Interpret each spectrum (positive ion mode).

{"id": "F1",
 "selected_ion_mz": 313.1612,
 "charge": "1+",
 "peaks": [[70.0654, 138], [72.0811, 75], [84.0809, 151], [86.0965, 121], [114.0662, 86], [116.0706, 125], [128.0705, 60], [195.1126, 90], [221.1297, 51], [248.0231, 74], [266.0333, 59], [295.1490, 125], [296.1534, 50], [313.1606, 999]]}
Low-mass fragments fit 116.0706 C5H10NO2+, 86.0965 C5H12N+, 84.0809 C5H10N+, 72.0811 C4H10N+, 70.0654 C4H8N+. Commonly read as 86.0965 (leucine or isoleucine immonium), 84.0809 (lysine or pipecolate immonium), 70.0654 (proline immonium), though other structures fit. Formula candidates: C11H25N2O8+ 0.09. Observed at 2.0 min.

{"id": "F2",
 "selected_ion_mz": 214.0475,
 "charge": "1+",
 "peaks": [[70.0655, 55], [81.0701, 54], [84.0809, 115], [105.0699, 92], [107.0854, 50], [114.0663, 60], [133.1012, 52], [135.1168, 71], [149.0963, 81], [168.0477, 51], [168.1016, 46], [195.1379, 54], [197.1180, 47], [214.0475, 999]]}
Ion formula probably C10H9NNaO3+. Observed at 2.0 min.

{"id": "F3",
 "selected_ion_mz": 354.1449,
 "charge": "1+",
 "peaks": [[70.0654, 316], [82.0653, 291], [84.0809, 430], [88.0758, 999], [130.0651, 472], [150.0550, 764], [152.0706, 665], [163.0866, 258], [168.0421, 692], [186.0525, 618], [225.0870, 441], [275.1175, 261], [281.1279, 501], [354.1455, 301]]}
Probably not a sample metabolite as such: calcium adduct ion, CaC13H27N2O5Na+. Observed at 2.1 min.

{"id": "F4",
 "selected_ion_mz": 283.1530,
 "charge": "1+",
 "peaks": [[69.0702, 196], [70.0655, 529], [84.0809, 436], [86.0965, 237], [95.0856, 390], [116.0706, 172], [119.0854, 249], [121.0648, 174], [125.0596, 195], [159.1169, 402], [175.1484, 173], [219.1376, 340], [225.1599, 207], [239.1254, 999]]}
Mass differences fit CH2O2 + H2O to 219.1376. Low-mass fragments fit 159.1169 C12H15+, 119.0854 C9H11+, 116.0706 C5H10NO2+, 95.0856 C7H11+, 86.0965 C5H12N+, 84.0809 C5H10N+, 70.0655 C4H8N+, 69.0702 C5H9+. Commonly read as 86.0965 (leucine or isoleucine immonium), 84.0809 (lysine or pipecolate immonium), 70.0655 (proline immonium), though other structures fit. Observed at 2.0 min.

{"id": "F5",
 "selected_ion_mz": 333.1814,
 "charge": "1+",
 "peaks": [[70.0654, 87, "C4H8N+"], [72.0811, 62, "C4H10N+"], [84.0809, 138, "C5H10N+"], [86.0965, 88, "C5H12N+"], [104.0706, 77, "C4H10NO2+"], [116.0705, 132, "C5H10NO2+"], [120.0808, 109, "C8H10N+"], [123.0441, 78, "C7H7O2+"], [130.0651, 50, "C9H8N+"], [130.0862, 41, "C6H12NO2+"], [150.0913, 71, "C9H12NO+"], [224.1073, 42, "C15H14NO+"], [233.1285, 179, "C13H17N2O2+"], [333.1804, 999, "precursor"]]}
Ion formula probably C18H25N2O4+. Another ion of the same compound would help confirm this. Observed at 2.0 min.

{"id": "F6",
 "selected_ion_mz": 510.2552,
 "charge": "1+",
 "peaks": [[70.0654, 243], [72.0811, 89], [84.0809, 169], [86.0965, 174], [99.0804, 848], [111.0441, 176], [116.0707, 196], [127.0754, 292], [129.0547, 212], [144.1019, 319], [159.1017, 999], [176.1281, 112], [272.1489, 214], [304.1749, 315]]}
Formula candidates: C22H40NO12+ 0.65. Assuming C22H40NO12+: fragments: 304.1749 C14H26NO6+, 272.1489 C13H22NO5+, 176.1281 C8H18NO3+, 159.1017 C8H15O3+, 129.0547 C6H9O3+, 127.0754 C7H11O2+, 111.0441 C6H7O2+, 99.0804 C6H11O+. Observed at 2.0 min.

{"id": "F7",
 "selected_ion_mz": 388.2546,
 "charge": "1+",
 "peaks": [[70.0655, 151], [72.0811, 83], [84.0810, 140], [86.0966, 180], [89.0598, 999, "C4H9O2+ from *CCOCCO"], [90.0631, 47], [116.0706, 110], [120.0808, 42], [130.0861, 51], [133.0860, 659], [177.1124, 163, "C8H17O4+ from *CCOCCOCCOCCO"], [371.2278, 191, "C16H35O9+"]]}
[M+NH4]+ of C16H34O9, probably Octaethylene glycol, OCCOCCOCCOCCOCCOCCOCCOCCO. Observed at 2.0 min.
Candidates for C16H34O9 [M+NH4]+, with the chance of each: Octaethylene glycol, OCCOCCOCCOCCOCCOCCOCCOCCO, p=87%; something else, p=13%

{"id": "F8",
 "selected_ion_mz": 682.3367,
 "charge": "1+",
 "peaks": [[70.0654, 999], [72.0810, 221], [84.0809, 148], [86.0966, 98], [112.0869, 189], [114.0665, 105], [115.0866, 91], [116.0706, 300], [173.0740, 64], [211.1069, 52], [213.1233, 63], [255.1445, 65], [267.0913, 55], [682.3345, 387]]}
Low-mass fragments fit 116.0706 C5H10NO2+, 115.0866 C5H11N2O+, 112.0869 C5H10N3+, 86.0966 C5H12N+, 84.0809 C5H10N+, 72.0810 C4H10N+, 70.0654 C4H8N+. Commonly read as 70.0654 (proline immonium), though other structures fit. Observed at 2.0 min.

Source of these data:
Sample origin: Mus musculus
Mass spectrometer: Q Exactive
Study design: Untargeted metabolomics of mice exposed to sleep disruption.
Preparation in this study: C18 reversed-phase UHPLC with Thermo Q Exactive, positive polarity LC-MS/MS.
Treatment: sleep disruption (group not specified)
Method: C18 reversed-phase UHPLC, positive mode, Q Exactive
Strain: C57BL/6N
Study: ONR MouseStudy
